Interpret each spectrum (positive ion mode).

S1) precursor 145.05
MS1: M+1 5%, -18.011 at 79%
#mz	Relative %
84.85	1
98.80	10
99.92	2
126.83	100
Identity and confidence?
Ion formula probably C6H9O4+. This spectrum alone may not be enough to confirm it. RT = 1363 s Energy setting: 35.

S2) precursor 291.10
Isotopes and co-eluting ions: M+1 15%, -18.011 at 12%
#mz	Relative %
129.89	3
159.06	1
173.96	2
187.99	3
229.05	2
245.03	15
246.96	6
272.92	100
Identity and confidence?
Ion formula probably C14H15N2O5+. This spectrum alone may not be enough to confirm it. RT = 884 s Energy setting: 35.

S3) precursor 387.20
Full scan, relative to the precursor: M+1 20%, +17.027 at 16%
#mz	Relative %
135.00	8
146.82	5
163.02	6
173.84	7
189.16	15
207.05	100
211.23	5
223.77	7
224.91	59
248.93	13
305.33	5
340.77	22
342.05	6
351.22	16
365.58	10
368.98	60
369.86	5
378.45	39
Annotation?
Ion formula probably C19H31O8+. This spectrum alone may not be enough to confirm it. RT = 673 s Energy setting: 35.

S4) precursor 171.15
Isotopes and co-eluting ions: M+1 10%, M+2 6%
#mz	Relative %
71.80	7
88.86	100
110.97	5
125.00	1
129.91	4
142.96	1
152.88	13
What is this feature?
Ion formula probably C9H19N2O+. This spectrum alone may not be enough to confirm it. RT = 1927 s Energy setting: 35.

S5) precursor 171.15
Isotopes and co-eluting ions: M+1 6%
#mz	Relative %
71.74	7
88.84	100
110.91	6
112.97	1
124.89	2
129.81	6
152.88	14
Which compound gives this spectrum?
Ion formula probably C9H19N2O+. This spectrum alone may not be enough to confirm it. RT = 2324 s Energy setting: 35.

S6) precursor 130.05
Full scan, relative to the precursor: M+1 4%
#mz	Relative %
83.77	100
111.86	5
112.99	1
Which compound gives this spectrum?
Ion formula probably C5H8NO3+. This spectrum alone may not be enough to confirm it. RT = 2181 s Energy setting: 35.

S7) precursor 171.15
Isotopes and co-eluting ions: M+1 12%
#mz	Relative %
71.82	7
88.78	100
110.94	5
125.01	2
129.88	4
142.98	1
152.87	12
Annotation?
Ion formula probably C9H19N2O+. This spectrum alone may not be enough to confirm it. RT = 1756 s Energy setting: 35.

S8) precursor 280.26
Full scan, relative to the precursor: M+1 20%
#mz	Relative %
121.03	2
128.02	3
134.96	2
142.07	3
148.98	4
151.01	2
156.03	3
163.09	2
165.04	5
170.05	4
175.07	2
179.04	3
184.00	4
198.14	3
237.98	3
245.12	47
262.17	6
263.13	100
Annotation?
Ion formula probably C18H34NO+. This spectrum alone may not be enough to confirm it. RT = 2759 s Energy setting: 35.

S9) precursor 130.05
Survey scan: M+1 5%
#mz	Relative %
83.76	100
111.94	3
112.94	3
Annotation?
Ion formula probably C5H8NO3+. This spectrum alone may not be enough to confirm it. RT = 675 s Energy setting: 35.

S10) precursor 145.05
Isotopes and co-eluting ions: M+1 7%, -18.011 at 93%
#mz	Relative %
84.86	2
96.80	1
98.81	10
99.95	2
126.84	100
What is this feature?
Ion formula probably C6H9O4+. This spectrum alone may not be enough to confirm it. RT = 847 s Energy setting: 35.

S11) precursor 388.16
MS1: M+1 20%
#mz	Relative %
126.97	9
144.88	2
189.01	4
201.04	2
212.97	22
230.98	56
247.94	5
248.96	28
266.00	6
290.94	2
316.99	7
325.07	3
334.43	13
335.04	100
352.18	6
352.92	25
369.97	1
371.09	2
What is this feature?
Ion formula probably C17H26NO9+. This spectrum alone may not be enough to confirm it. RT = 1030 s Energy setting: 35.

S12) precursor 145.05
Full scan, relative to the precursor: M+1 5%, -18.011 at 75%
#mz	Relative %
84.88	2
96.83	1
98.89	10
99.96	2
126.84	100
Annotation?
Ion formula probably C6H9O4+. This spectrum alone may not be enough to confirm it. RT = 1102 s Energy setting: 35.

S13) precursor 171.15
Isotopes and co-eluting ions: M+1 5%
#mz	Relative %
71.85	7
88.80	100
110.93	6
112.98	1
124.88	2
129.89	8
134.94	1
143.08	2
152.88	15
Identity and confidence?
Ion formula probably C9H19N2O+. This spectrum alone may not be enough to confirm it. RT = 2780 s Energy setting: 35.

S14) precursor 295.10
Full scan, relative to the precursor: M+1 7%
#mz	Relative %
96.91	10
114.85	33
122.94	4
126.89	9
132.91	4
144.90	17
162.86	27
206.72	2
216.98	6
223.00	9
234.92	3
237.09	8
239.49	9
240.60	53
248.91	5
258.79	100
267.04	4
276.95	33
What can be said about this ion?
Ion formula probably C11H19O9+. This spectrum alone may not be enough to confirm it. RT = 1156 s Energy setting: 35.

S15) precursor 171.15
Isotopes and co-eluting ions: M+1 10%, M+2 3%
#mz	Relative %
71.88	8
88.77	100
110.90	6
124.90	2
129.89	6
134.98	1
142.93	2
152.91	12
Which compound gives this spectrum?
Ion formula probably C9H19N2O+. This spectrum alone may not be enough to confirm it. RT = 2046 s Energy setting: 35.

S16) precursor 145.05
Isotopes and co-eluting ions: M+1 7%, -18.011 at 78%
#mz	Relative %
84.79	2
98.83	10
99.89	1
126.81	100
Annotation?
Ion formula probably C6H9O4+. This spectrum alone may not be enough to confirm it. RT = 715 s Energy setting: 35.

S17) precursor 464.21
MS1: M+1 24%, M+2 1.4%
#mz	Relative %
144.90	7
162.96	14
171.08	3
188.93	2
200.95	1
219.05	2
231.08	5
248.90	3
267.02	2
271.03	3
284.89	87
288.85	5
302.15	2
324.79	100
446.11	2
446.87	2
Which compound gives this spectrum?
Ion formula probably C20H34NO11+. This spectrum alone may not be enough to confirm it. RT = 691 s Energy setting: 35.

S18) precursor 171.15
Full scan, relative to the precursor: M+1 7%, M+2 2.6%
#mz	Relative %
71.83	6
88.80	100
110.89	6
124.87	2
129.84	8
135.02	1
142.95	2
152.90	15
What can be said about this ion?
Ion formula probably C9H19N2O+. This spectrum alone may not be enough to confirm it. RT = 2534 s Energy setting: 35.

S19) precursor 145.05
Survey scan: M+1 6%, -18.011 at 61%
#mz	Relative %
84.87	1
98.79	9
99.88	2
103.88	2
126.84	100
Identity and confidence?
Ion formula probably C6H9O4+. This spectrum alone may not be enough to confirm it. RT = 2918 s Energy setting: 35.

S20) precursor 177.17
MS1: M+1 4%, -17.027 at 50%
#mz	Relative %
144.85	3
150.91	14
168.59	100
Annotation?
Likely multiply charged ion. Another ion of the same compound would help confirm this. RT = 676 s Energy setting: 35.

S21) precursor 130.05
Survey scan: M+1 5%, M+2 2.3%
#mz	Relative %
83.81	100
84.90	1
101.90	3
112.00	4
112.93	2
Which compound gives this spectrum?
Ion formula probably C5H8NO3+. This spectrum alone may not be enough to confirm it. RT = 2207 s Energy setting: 35.

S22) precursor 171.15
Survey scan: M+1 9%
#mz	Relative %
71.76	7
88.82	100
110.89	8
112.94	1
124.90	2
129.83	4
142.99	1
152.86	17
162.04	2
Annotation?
Ion formula probably C9H19N2O+. This spectrum alone may not be enough to confirm it. RT = 865 s Energy setting: 35.

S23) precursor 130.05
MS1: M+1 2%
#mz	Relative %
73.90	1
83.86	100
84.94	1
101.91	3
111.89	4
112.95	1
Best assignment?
Ion formula probably C5H8NO3+. This spectrum alone may not be enough to confirm it. RT = 1630 s Energy setting: 35.

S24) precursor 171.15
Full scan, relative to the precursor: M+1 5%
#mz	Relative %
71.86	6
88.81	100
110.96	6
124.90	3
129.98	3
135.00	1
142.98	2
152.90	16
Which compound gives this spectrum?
Ion formula probably C9H19N2O+. This spectrum alone may not be enough to confirm it. RT = 1010 s Energy setting: 35.

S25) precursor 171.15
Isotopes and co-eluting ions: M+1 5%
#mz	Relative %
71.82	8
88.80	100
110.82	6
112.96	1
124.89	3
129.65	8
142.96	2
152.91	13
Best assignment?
Ion formula probably C9H19N2O+. This spectrum alone may not be enough to confirm it. RT = 2592 s Energy setting: 35.

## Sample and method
Source given for the study: Solanum lycopersicum
Acquired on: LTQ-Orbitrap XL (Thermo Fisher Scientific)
Sample metadata: dev stage: stage 4 fruit; tissue: fruit; isolate: KTP001; organism: Solanum lycopersicum
Data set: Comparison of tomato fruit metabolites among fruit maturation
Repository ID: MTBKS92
